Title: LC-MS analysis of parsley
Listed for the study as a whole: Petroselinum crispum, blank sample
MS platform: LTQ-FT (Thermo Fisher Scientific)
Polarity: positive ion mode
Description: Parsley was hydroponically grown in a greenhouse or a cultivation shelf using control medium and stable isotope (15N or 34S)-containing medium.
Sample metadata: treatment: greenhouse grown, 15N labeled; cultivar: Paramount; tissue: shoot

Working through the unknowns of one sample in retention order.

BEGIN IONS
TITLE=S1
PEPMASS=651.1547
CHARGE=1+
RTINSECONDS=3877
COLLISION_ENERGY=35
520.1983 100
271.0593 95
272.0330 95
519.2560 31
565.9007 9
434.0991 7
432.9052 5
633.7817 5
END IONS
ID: The ion is C29H31O17+. A better scan would help confirm this.

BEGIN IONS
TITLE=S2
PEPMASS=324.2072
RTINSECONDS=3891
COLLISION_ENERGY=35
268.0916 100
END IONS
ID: Best ion formula, uncertain: C20H26N3O+. A better scan would help confirm this. Much of the strong signal is not assigned to this ion.

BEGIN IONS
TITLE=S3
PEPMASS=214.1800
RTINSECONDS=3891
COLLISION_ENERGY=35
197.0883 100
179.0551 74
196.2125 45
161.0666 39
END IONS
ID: Best ion formula, uncertain: C12H24NO2+. Much of the strong signal is not assigned to this ion.
